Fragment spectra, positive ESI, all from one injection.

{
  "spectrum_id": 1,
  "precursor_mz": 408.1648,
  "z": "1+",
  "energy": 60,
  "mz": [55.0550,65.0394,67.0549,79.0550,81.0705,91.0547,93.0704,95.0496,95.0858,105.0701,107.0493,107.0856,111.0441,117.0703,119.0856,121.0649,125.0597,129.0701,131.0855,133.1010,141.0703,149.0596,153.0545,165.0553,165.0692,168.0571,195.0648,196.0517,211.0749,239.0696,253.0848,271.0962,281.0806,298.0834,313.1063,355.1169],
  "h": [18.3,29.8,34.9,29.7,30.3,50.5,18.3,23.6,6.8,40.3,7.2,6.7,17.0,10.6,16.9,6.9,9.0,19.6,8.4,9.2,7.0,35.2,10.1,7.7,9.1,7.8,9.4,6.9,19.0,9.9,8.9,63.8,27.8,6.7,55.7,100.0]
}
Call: C20H26NO8+; most likely C20H22O8 as [M+NH4]+. No structure assigned. RT 245 s.
Peak formulas, by exact mass: 165.0553: C9H9O3+; 153.0545: C8H9O3+; 149.0596: C9H9O2+; 141.0703: C11H9+; 133.1010: C10H13+; 131.0855: C10H11+; 129.0701: C10H9+; 125.0597: C7H9O2+; 121.0649: C8H9O+; 119.0856: C9H11+; 117.0703: C9H9+; 111.0441: C6H7O2+; 107.0856: C8H11+; 107.0493: C7H7O+; 105.0701: C8H9+; 95.0858: C7H11+; 95.0496: C6H7O+; 93.0704: C7H9+; 91.0547: C7H7+; 81.0705: C6H9+; 79.0550: C6H7+; 67.0549: C5H7+; 65.0394: C5H5+; 55.0550: C4H7+

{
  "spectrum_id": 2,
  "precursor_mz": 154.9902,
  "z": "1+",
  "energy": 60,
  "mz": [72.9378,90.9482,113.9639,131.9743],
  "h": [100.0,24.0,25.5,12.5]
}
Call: Reads as inorganic or metal-containing ion. RT 249 s.

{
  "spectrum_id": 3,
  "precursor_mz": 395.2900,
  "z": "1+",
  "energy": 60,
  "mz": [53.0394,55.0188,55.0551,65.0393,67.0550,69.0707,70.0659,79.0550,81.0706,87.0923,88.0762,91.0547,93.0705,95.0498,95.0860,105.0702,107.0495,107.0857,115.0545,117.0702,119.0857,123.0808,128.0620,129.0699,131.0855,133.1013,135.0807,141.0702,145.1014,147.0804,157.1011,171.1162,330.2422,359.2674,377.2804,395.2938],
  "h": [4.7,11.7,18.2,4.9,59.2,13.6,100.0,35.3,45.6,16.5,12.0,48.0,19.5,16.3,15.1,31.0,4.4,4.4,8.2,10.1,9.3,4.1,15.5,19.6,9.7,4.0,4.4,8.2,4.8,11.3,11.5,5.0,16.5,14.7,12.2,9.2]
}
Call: Ion formula probably C22H39N2O4+. RT 251 s.
Peak formulas, by exact mass: 395.2938: precursor; 377.2804: C22H37N2O3+ (loss of H2O); 157.1011: C12H13+; 147.0804: C10H11O+; 145.1014: C11H13+; 141.0702: C11H9+; 135.0807: C9H11O+; 133.1013: C10H13+; 131.0855: C10H11+; 129.0699: C10H9+; 128.0620: C10H8+•; 123.0808: C8H11O+; 119.0857: C9H11+; 117.0702: C9H9+; 115.0545: C9H7+; 107.0857: C8H11+; 107.0495: C7H7O+; 105.0702: C8H9+; 95.0860: C7H11+; 95.0498: C6H7O+; 93.0705: C7H9+; 91.0547: C7H7+; 88.0762: C4H10NO+; 87.0923: C4H11N2+; 81.0706: C6H9+; 79.0550: C6H7+; 70.0659: C4H8N+; 69.0707: C5H9+; 67.0550: C5H7+; 65.0393: C5H5+; 55.0551: C4H7+; 55.0188: C3H3O+; 53.0394: C4H5+

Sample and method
Sample origin: Rattus norvegicus
Acquired on: Thermo Q Exactive Orbitrap
Material: feces
Health: CCl4-induced liver fibrosis
Time: 2 weeks
Dose: 100 mg/kg body weight
Sample metadata: concentration: 100 mg/kg (body weight); sample source: Sily
Dataset: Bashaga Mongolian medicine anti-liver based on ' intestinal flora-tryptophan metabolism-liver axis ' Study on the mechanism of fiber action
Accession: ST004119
